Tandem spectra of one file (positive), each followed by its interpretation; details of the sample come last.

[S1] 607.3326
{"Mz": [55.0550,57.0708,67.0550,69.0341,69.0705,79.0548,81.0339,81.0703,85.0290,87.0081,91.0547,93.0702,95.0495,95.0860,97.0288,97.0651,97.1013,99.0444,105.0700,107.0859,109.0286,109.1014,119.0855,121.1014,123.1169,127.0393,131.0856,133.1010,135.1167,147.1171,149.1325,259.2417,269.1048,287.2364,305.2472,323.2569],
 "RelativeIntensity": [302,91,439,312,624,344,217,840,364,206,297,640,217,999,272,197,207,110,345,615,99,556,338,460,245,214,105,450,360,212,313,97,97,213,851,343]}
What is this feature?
Ion formula probably C29H51O13+. Collision energy 27.5.
Peaks: 55.0550 C4H7+; 57.0708 C4H9+; 67.0550 C5H7+; 69.0341 C4H5O+; 69.0705 C5H9+; 79.0548 C6H7+; 81.0339 C5H5O+; 81.0703 C6H9+; 85.0290 C4H5O2+; 87.0081 C3H3O3+; 91.0547 C7H7+; 93.0702 C7H9+; 95.0495 C6H7O+; 95.0860 C7H11+; 97.0288 C5H5O2+; 97.0651 C6H9O+; 97.1013 C7H13+; 99.0444 C5H7O2+; 105.0700 C8H9+; 107.0859 C8H11+; 109.0286 C6H5O2+; 109.1014 C8H13+; 119.0855 C9H11+; 121.1014 C9H13+; 123.1169 C9H15+; 127.0393 C6H7O3+; 131.0856 C10H11+; 133.1010 C10H13+; 135.1167 C10H15+; 147.1171 C11H15+; 149.1325 C11H17+; 259.2417 C19H31+; 287.2364 C20H31O+; 305.2472 C20H33O2+

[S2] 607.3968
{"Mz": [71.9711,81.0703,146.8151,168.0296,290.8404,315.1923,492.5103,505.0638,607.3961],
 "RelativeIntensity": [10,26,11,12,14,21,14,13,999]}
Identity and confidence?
Ion formula probably C36H56NaO6+. Collision energy 27.5.

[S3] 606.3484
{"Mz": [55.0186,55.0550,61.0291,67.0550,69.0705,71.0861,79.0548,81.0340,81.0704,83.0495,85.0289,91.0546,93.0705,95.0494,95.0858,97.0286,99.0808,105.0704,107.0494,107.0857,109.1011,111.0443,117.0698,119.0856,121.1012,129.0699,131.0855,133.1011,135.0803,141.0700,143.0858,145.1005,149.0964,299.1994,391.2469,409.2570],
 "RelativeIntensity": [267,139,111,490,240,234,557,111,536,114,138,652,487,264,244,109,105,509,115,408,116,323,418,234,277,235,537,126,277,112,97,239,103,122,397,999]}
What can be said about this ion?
Ion C29H52NO12+, likely [M+NH4]+ of C29H48O12; structure open. Collision energy 27.5.
Peaks: 55.0186 C3H3O+; 55.0550 C4H7+; 61.0291 C2H5O2+; 67.0550 C5H7+; 69.0705 C5H9+; 71.0861 C5H11+; 79.0548 C6H7+; 81.0340 C5H5O+; 81.0704 C6H9+; 83.0495 C5H7O+; 85.0289 C4H5O2+; 91.0546 C7H7+; 93.0705 C7H9+; 95.0494 C6H7O+; 95.0858 C7H11+; 97.0286 C5H5O2+; 99.0808 C6H11O+; 105.0704 C8H9+; 107.0494 C7H7O+; 107.0857 C8H11+; 109.1011 C8H13+; 111.0443 C6H7O2+; 117.0698 C9H9+; 119.0856 C9H11+; 121.1012 C9H13+; 129.0699 C10H9+; 131.0855 C10H11+; 133.1011 C10H13+; 135.0803 C9H11O+; 141.0700 C11H9+; 143.0858 C11H11+; 145.1005 C11H13+; 149.0964 C10H13O+

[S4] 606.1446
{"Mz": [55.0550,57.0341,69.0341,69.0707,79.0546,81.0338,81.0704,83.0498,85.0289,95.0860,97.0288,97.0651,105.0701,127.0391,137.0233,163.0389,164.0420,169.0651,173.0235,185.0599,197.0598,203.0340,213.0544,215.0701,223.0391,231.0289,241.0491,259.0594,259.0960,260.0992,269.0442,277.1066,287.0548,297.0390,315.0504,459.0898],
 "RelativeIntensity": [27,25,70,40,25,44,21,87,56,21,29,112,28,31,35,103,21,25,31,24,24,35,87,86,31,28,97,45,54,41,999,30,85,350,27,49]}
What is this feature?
Fragments with one fitting formula: 97.0651 C6H9O+, 85.0289 C4H5O2+. Collision energy 27.5.

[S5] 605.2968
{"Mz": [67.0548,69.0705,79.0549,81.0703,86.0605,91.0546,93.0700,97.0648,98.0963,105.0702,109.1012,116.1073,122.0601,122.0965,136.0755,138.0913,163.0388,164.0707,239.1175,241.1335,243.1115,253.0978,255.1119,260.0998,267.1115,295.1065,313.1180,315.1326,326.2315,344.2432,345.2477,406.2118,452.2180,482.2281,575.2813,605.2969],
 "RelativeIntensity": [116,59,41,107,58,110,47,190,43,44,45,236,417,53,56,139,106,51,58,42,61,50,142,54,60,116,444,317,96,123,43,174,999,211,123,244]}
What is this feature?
Fragments with one fitting formula: 138.0913 C8H12NO+, 136.0755 C8H10NO+, 122.0965 C8H12N+, 122.0601 C7H8NO+, 116.1073 C6H14NO+, 97.0648 C6H9O+, 91.0546 C7H7+, 86.0605 C4H8NO+, 81.0703 C6H9+, 67.0548 C5H7+. Collision energy 27.5.

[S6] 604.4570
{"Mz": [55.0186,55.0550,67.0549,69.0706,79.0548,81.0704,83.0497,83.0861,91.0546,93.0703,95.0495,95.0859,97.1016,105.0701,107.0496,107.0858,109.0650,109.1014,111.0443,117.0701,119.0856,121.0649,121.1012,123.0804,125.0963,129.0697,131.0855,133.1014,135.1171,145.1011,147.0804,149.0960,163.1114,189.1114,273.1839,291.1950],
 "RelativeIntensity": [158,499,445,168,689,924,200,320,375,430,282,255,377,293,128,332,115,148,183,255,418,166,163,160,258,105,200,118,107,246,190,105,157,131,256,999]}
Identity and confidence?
Ion C36H62NO6+, likely [M+NH4]+ of C36H58O6; structure open. Collision energy 27.5.
Peaks: 55.0186 C3H3O+; 55.0550 C4H7+; 67.0549 C5H7+; 69.0706 C5H9+; 79.0548 C6H7+; 81.0704 C6H9+; 83.0497 C5H7O+; 83.0861 C6H11+; 91.0546 C7H7+; 93.0703 C7H9+; 95.0495 C6H7O+; 95.0859 C7H11+; 97.1016 C7H13+; 105.0701 C8H9+; 107.0496 C7H7O+; 107.0858 C8H11+; 109.0650 C7H9O+; 109.1014 C8H13+; 111.0443 C6H7O2+; 117.0701 C9H9+; 119.0856 C9H11+; 121.0649 C8H9O+; 121.1012 C9H13+; 123.0804 C8H11O+; 125.0963 C8H13O+; 129.0697 C10H9+; 131.0855 C10H11+; 133.1014 C10H13+; 135.1171 C10H15+; 145.1011 C11H13+; 147.0804 C10H11O+; 149.0960 C10H13O+; 163.1114 C11H15O+; 189.1114 C9H17O4+; 291.1950 C18H27O3+

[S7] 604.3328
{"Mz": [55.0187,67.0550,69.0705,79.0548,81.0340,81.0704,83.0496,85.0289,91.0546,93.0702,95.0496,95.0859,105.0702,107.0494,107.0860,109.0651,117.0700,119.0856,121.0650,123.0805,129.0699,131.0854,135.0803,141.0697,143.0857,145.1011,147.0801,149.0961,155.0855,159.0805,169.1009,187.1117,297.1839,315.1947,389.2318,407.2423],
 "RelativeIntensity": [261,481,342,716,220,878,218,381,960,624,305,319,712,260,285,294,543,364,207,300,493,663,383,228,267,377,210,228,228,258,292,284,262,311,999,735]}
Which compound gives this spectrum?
Ion C29H50NO12+, likely [M+NH4]+ of C29H46O12; structure open. Collision energy 27.5.
Peaks: 55.0187 C3H3O+; 67.0550 C5H7+; 69.0705 C5H9+; 79.0548 C6H7+; 81.0340 C5H5O+; 81.0704 C6H9+; 83.0496 C5H7O+; 85.0289 C4H5O2+; 91.0546 C7H7+; 93.0702 C7H9+; 95.0496 C6H7O+; 95.0859 C7H11+; 105.0702 C8H9+; 107.0494 C7H7O+; 107.0860 C8H11+; 109.0651 C7H9O+; 117.0700 C9H9+; 119.0856 C9H11+; 121.0650 C8H9O+; 123.0805 C8H11O+; 129.0699 C10H9+; 131.0854 C10H11+; 135.0803 C9H11O+; 141.0697 C11H9+; 143.0857 C11H11+; 145.1011 C11H13+; 147.0801 C10H11O+; 149.0961 C10H13O+; 155.0855 C12H11+; 159.0805 C11H11O+; 169.1009 C13H13+; 187.1117 C13H15O+; 315.1947 C20H27O3+; 407.2423 C23H35O6+ (C6H15NO6 lost)

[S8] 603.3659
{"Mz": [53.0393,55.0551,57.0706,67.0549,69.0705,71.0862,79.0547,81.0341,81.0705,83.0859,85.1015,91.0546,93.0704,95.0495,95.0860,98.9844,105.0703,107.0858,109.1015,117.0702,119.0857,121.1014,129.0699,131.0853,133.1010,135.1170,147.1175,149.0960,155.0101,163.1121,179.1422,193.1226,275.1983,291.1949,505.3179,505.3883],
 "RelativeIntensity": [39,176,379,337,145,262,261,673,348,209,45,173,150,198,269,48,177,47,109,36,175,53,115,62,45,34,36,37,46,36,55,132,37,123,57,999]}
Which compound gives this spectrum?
Tentatively the lipid PA 28:3;O (C31H55O9P, [M+H]+). Collision energy 27.5.
Peaks: 55.0551 C4H7+; 57.0706 C4H9+; 67.0549 C5H7+; 69.0705 C5H9+; 71.0862 C5H11+; 79.0547 C6H7+; 81.0341 C5H5O+; 81.0705 C6H9+; 83.0859 C6H11+; 85.1015 C6H13+; 91.0546 C7H7+; 93.0704 C7H9+; 95.0495 C6H7O+; 95.0860 C7H11+; 98.9844 H4O4P+; 105.0703 C8H9+; 107.0858 C8H11+; 109.1015 C8H13+; 119.0857 C9H11+; 121.1014 C9H13+; 129.0699 C10H9+; 131.0853 C10H11+; 133.1010 C10H13+; 155.0101 C3H8O5P+; 193.1226 C12H17O2+; 291.1949 C18H27O3+; 505.3883 C31H53O5+ (H3PO4 lost)

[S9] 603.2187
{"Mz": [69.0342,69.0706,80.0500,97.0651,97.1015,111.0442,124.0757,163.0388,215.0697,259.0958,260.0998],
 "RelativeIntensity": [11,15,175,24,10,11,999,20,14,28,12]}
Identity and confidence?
Fragments with one fitting formula: 124.0757 C7H10NO+, 80.0500 C5H6N+. Formula candidates: C29H35N2O12+ (score 0.29, explains 91%). Collision energy 27.5.

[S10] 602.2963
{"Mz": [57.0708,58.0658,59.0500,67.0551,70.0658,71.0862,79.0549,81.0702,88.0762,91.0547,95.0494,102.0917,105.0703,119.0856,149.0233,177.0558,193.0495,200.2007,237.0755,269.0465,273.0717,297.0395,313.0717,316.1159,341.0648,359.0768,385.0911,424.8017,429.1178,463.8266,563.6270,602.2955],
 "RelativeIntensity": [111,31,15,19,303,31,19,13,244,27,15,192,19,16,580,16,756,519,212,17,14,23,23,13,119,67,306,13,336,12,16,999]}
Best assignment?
Formula candidates: C32H44NO10+ (score 0.66, explains 80%). Under C32H44NO10+: fragment formulas: 429.1178 C22H21O9+, 385.0911 C20H17O8+, 359.0768 C18H15O8+, 341.0648 C18H13O7+, 237.0755 C12H13O5+, 200.2007 C12H26NO+, 193.0495 C10H9O4+, 149.0233 C8H5O3+, 71.0862 C5H11+, 57.0708 C4H9+. Collision energy 27.5.

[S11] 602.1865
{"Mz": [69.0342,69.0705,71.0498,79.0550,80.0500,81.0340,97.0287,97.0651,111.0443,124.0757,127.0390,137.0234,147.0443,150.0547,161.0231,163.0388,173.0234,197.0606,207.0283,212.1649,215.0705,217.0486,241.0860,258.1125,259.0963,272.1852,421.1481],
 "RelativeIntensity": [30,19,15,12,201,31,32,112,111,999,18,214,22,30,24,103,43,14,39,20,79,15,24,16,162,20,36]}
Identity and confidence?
Formula candidates: C29H32NO13+ (score 0.81, explains 94%). Under C29H32NO13+: peaks explained: 259.0963 C15H15O4+, 215.0705 C13H11O3+, 163.0388 C9H7O3+, 137.0234 C7H5O3+, 111.0443 C6H7O2+, 97.0651 C6H9O+. Collision energy 27.5.

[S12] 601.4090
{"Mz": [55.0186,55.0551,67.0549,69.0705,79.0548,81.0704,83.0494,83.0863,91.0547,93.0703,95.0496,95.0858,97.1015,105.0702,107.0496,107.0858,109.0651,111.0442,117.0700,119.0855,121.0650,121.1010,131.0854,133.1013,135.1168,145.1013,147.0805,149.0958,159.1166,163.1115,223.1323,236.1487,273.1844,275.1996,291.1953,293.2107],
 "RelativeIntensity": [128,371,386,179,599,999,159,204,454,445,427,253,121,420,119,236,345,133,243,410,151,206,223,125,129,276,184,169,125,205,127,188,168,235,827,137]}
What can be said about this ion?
Formula candidates: C36H57O7+ (score 0.73, explains 82%). The first would be C36H56O7 as [M+H]+. Under C36H57O7+: assigned ions: 293.2107 C18H29O3+, 291.1953 C18H27O3+, 273.1844 C18H25O2+, 223.1323 C13H19O3+, 163.1115 C11H15O+, 159.1166 C12H15+, 149.0958 C10H13O+, 147.0805 C10H11O+, 145.1013 C11H13+, 135.1168 C10H15+, 133.1013 C10H13+, 131.0854 C10H11+, 121.1010 C9H13+, 121.0650 C8H9O+, 119.0855 C9H11+, 117.0700 C9H9+, 111.0442 C6H7O2+, 109.0651 C7H9O+, 107.0858 C8H11+, 107.0496 C7H7O+, 105.0702 C8H9+, 97.1015 C7H13+, 95.0858 C7H11+, 95.0496 C6H7O+, 93.0703 C7H9+, 91.0547 C7H7+, 83.0863 C6H11+, 83.0494 C5H7O+, 81.0704 C6H9+, 79.0548 C6H7+, 69.0705 C5H9+, 67.0549 C5H7+, 55.0551 C4H7+, 55.0186 C3H3O+. Collision energy 27.5.

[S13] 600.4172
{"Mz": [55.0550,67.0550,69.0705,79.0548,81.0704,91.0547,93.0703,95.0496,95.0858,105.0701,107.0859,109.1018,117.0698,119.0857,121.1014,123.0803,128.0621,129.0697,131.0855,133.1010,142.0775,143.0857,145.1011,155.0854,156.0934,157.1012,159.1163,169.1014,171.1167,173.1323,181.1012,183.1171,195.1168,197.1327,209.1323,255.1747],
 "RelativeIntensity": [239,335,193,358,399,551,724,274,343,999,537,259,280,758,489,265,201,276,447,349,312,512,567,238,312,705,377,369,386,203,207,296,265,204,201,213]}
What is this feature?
Fragments with one fitting formula: 173.1323 C13H17+, 171.1167 C13H15+, 169.1014 C13H13+, 157.1012 C12H13+, 155.0854 C12H11+, 145.1011 C11H13+, 143.0857 C11H11+, 133.1010 C10H13+, 131.0855 C10H11+, 129.0697 C10H9+, 123.0803 C8H11O+, 121.1014 C9H13+, 119.0857 C9H11+, 117.0698 C9H9+, 109.1018 C8H13+, 107.0859 C8H11+, 105.0701 C8H9+, 95.0858 C7H11+, 95.0496 C6H7O+, 93.0703 C7H9+, 91.0547 C7H7+, 81.0704 C6H9+, 79.0548 C6H7+, 69.0705 C5H9+. Collision energy 27.5.

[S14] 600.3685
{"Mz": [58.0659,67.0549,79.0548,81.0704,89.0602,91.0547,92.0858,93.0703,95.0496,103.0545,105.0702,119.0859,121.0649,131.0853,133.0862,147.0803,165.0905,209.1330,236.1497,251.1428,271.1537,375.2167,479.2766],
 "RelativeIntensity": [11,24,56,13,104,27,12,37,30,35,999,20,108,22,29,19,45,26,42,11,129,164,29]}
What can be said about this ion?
Formula candidates: C38H50NO5+ (score 0.73, explains 89%). Under C38H50NO5+: main product ions: 375.2167 C22H31O5+, 271.1537 C14H23O5+, 236.1497 C10H22NO5+, 165.0905 C10H13O2+, 121.0649 C8H9O+, 105.0702 C8H9+, 79.0548 C6H7+. Collision energy 27.5.

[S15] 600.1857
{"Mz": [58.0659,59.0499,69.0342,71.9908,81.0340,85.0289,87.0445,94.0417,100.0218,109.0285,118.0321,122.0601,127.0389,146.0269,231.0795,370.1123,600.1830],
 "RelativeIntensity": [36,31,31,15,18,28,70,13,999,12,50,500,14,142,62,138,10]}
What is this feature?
Fragments with one fitting formula: 122.0601 C7H8NO+, 87.0445 C4H7O2+. Formula candidates: C25H34N3O12S+ (score 0.30, explains 88%). Collision energy 27.5.

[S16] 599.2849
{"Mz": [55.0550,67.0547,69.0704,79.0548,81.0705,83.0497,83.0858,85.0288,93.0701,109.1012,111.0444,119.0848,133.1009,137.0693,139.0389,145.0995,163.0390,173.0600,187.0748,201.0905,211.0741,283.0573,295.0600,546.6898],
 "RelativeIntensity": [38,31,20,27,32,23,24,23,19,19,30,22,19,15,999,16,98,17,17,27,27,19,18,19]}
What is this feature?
Ion formula probably C33H43O10+. Collision energy 27.5.
Peaks: 139.0389 C7H7O3+; 163.0390 C9H7O3+

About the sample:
Species named by the depositors: Alsophila spinulosa
Instrument: Q Exactive
Project: Reference metabolome of Alsophila spinulosa, several tissues, redundant spectra removed
